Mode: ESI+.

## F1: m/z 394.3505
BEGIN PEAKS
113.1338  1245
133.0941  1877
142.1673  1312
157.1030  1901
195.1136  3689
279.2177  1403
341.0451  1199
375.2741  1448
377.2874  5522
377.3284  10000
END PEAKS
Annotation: The ion is C21H48NO5+. A better scan would help confirm this. Some main peaks are unassigned, so the spectrum may be mixed. RT = 415 s

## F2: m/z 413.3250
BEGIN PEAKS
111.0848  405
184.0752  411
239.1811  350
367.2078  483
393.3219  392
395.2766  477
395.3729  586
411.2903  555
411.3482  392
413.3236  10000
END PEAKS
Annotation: Mass differences fit HF to 393.3219. RT = 416 s

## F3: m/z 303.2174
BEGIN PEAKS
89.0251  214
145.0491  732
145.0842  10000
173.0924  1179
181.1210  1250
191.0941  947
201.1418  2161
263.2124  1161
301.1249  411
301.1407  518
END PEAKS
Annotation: Tentative composition C16H31O5+. A better scan would help confirm this. Some main peaks are unassigned, so the spectrum may be mixed. RT = 417 s

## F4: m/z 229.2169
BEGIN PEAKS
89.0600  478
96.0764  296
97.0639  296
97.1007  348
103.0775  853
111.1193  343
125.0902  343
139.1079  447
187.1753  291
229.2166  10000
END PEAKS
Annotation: The ion is C14H29O2+. A better scan would help confirm this. RT = 419 s

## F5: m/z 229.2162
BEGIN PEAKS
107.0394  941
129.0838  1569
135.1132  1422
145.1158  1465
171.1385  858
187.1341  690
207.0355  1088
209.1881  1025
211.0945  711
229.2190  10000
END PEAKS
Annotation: The ion is C14H29O2+. A better scan would help confirm this. RT = 420 s

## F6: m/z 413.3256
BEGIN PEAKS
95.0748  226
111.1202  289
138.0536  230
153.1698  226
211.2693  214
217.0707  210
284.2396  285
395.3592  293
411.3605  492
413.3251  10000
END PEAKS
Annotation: Tentative composition C24H45O5+. A better scan would help confirm this. RT = 421 s

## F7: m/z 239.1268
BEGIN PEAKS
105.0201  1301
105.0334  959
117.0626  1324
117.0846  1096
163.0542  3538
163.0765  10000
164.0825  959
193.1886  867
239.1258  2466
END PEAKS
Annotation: Likely formula C13H18O4 ([M+H]+, ion C13H19O4+). A better scan would help confirm this. RT = 421 s.
Peak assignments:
- m/z 105.0334 C7H5O+ (C6H14O3 lost)
- m/z 163.0765 C10H11O2+ (C3H8O2 lost)
- m/z 239.1258 C13H19O4+ (precursor)
Structure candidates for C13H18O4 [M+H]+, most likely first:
- 0.17 1-(2-hydroxypropoxy)propan-2-yl benzoate, CC(O)COCC(C)OC(=O)c1ccccc1
- 0.08 1-(1-hydroxypropan-2-yloxy)propan-2-yl benzoate, CC(CO)OCC(C)OC(=O)c1ccccc1
- 0.08 2-(2-hydroxypropoxy)propyl benzoate, CC(O)COC(C)COC(=O)c1ccccc1
- 0.05 3-(3-hydroxypropoxy)propyl benzoate, O=C(OCCCOCCCO)c1ccccc1
- 0.04 2-(1-hydroxypropan-2-yloxy)propyl benzoate, CC(CO)OC(C)COC(=O)c1ccccc1
- 0.58 none of these

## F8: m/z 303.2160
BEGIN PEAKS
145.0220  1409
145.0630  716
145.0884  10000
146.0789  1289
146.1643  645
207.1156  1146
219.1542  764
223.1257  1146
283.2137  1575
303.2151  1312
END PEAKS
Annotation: Tentative composition C16H31O5+. A better scan would help confirm this. Some main peaks are unassigned, so the spectrum may be mixed. RT = 422 s

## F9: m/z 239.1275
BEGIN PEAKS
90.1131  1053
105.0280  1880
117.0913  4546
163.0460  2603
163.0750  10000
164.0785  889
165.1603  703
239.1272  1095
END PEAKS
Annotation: Likely formula C13H18O4 ([M+H]+, ion C13H19O4+). A better scan would help confirm this. RT = 423 s.
Peak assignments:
- m/z 117.0913 C6H13O2+ (C7H6O2 lost)
- m/z 163.0750 C10H11O2+ (C3H8O2 lost)
- m/z 239.1272 C13H19O4+ (precursor)
Structure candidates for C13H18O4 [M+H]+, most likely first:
- 0.30 1-(2-hydroxypropoxy)propan-2-yl benzoate, CC(O)COCC(C)OC(=O)c1ccccc1
- 0.11 3-(3-hydroxypropoxy)propyl benzoate, O=C(OCCCOCCCO)c1ccccc1
- 0.05 2-(2-hydroxypropoxy)propyl benzoate, CC(O)COC(C)COC(=O)c1ccccc1
- 0.05 1-(1-hydroxypropan-2-yloxy)propan-2-yl benzoate, CC(CO)OCC(C)OC(=O)c1ccccc1
- 0.03 2-(1-hydroxypropan-2-yloxy)propyl benzoate, CC(CO)OC(C)COC(=O)c1ccccc1
- 0.46 none of these

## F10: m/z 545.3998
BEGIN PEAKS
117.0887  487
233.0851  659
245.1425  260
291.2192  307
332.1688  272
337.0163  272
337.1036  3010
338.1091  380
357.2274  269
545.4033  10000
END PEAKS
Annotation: Tentative composition C28H58NaO8+. This ion alone may not settle the call. RT = 423 s

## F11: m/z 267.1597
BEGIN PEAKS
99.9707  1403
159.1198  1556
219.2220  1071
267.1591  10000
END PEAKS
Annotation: Tentative composition C15H23O4+. A better scan would help confirm this. RT = 423 s

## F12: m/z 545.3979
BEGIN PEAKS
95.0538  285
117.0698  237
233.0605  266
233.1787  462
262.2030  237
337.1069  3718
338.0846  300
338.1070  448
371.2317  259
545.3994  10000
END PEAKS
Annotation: Tentative composition C28H58NaO8+. This ion alone may not settle the call. RT = 425 s

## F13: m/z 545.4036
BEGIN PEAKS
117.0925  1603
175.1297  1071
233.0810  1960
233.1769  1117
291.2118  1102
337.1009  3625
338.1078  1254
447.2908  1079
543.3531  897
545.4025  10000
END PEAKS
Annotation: Tentative composition C28H58NaO8+. This ion alone may not settle the call. RT = 426 s

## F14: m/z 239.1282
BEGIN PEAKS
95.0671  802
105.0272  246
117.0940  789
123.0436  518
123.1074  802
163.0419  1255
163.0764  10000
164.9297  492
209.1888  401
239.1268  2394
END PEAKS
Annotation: Likely formula C13H18O4 ([M+H]+, ion C13H19O4+). A better scan would help confirm this. RT = 427 s.
Peak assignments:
- m/z 123.0436 C7H7O2+ (C6H12O2 lost)
- m/z 163.0764 C10H11O2+ (C3H8O2 lost)
- m/z 239.1268 C13H19O4+ (precursor)
Structure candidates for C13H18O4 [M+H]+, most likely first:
- 0.30 1-(2-hydroxypropoxy)propan-2-yl benzoate, CC(O)COCC(C)OC(=O)c1ccccc1
- 0.11 3-(3-hydroxypropoxy)propyl benzoate, O=C(OCCCOCCCO)c1ccccc1
- 0.05 2-(2-hydroxypropoxy)propyl benzoate, CC(O)COC(C)COC(=O)c1ccccc1
- 0.05 1-(1-hydroxypropan-2-yloxy)propan-2-yl benzoate, CC(CO)OCC(C)OC(=O)c1ccccc1
- 0.03 2-(1-hydroxypropan-2-yloxy)propyl benzoate, CC(CO)OC(C)COC(=O)c1ccccc1
- 0.46 none of these

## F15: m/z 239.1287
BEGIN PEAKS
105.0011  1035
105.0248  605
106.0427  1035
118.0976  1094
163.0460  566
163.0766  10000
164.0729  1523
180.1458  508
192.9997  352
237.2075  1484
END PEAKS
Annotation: Likely formula C13H18O4 ([M+H]+, ion C13H19O4+). A better scan would help confirm this. RT = 428 s.
Peak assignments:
- m/z 163.0766 C10H11O2+ (C3H8O2 lost)
Structure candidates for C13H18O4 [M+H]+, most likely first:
- 0.28 1-(2-hydroxypropoxy)propan-2-yl benzoate, CC(O)COCC(C)OC(=O)c1ccccc1
- 0.06 1-(1-hydroxypropan-2-yloxy)propan-2-yl benzoate, CC(CO)OCC(C)OC(=O)c1ccccc1
- 0.66 none of these

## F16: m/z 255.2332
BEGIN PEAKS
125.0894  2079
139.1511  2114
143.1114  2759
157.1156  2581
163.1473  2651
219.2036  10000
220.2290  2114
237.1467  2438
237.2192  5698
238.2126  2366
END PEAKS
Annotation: The ion is C16H31O2+. A better scan would help confirm this. Some main peaks are unassigned, so the spectrum may be mixed. RT = 429 s

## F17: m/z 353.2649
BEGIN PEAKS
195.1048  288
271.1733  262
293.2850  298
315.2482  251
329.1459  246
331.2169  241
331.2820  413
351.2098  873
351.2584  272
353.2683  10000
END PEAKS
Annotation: The ion is C19H38NaO4+. This ion alone may not settle the call. RT = 429 s

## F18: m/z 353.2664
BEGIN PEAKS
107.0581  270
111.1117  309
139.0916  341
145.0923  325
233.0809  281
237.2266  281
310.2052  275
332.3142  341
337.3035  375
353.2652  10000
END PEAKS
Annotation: The ion is C19H38NaO4+. This ion alone may not settle the call. RT = 430 s

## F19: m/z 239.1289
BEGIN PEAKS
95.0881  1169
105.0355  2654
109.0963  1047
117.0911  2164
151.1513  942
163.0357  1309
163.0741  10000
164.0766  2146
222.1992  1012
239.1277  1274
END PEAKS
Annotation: Likely formula C13H18O4 ([M+H]+, ion C13H19O4+). Class: Benzene and substituted derivatives. A better scan would help confirm this. RT = 430 s.
Peak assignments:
- m/z 117.0911 C6H13O2+ (C7H6O2 lost)
- m/z 163.0741 C10H11O2+ (C3H8O2 lost)
- m/z 239.1277 C13H19O4+ (precursor)
Structure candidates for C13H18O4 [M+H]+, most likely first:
- 0.28 1-(2-hydroxypropoxy)propan-2-yl benzoate, CC(O)COCC(C)OC(=O)c1ccccc1
- 0.06 1-(1-hydroxypropan-2-yloxy)propan-2-yl benzoate, CC(CO)OCC(C)OC(=O)c1ccccc1
- 0.66 none of these

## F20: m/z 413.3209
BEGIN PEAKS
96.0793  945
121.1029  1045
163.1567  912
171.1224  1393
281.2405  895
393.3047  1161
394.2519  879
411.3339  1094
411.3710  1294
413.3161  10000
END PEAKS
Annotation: By mass alone: 163.1567 C6H19N4O+, 121.1029 C9H13+. RT = 430 s

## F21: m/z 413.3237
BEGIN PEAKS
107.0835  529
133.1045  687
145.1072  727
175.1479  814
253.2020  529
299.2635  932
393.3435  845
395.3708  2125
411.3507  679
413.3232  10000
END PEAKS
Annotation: Tentative composition C24H45O5+. A better scan would help confirm this. RT = 434 s

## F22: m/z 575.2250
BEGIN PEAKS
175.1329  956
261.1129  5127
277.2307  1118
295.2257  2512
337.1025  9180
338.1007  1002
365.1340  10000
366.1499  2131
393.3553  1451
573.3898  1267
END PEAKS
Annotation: Likely formula C31H36O9 ([M+Na]+, ion C31H36NaO9+). A better scan would help confirm this. RT = 434 s.
Peak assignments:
- m/z 175.1329 C9H19O3+
- m/z 261.1129 C15H17O4+
- m/z 337.1025 C18H18NaO5+
- m/z 365.1340 C20H22NaO5+

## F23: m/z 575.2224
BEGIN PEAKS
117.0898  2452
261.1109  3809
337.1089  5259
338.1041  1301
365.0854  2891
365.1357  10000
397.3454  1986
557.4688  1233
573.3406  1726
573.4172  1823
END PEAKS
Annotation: Likely formula C31H36O9 ([M+Na]+, ion C31H36NaO9+). A better scan would help confirm this. RT = 436 s.
Peak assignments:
- m/z 117.0898 C6H13O2+
- m/z 337.1089 C20H17O5+

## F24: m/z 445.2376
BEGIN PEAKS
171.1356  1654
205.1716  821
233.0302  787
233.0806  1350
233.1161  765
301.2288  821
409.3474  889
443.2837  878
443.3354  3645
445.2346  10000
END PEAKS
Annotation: Unassigned. RT = 439 s

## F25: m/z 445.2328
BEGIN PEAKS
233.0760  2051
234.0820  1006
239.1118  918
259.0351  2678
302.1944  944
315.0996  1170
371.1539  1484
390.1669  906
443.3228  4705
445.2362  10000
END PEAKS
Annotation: Tentative composition C20H39NaO7P+. This spectrum alone may not be enough to confirm it. RT = 443 s

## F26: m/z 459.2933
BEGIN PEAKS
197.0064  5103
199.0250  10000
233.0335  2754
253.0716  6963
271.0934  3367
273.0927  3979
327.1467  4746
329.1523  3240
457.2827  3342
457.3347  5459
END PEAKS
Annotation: Tentative composition C24H43O8+. A better scan would help confirm this. Some main peaks are unassigned, so the spectrum may be mixed. RT = 449 s

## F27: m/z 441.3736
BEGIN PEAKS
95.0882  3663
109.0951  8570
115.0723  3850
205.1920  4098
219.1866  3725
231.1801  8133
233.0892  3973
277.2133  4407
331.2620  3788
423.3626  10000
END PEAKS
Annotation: Tentative composition C30H49O2+. Some main peaks are unassigned, so the spectrum may be mixed. RT = 451 s

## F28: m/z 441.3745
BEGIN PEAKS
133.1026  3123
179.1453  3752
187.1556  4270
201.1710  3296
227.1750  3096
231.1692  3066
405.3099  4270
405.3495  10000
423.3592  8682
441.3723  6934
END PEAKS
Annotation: Tentative composition C30H49O2+. Some main peaks are unassigned, so the spectrum may be mixed. RT = 453 s

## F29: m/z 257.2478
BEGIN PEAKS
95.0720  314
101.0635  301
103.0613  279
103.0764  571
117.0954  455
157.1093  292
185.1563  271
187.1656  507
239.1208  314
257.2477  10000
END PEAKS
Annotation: Tentative composition C16H33O2+. RT = 454 s

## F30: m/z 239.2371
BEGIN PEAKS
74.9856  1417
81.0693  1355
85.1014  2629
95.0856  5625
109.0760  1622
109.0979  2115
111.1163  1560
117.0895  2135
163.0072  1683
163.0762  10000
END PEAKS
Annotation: The ion is C16H31O+. A better scan would help confirm this. Some main peaks are unassigned, so the spectrum may be mixed. RT = 454 s

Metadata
Species: Homo sapiens
Instrument: maXis
Run details: extract: 80% methanol; material: skin swab; clinical group: deceased; method: reverse phase C18, positive ESI, maXis II; treatment: decomposition of donor body outdoors
Dataset: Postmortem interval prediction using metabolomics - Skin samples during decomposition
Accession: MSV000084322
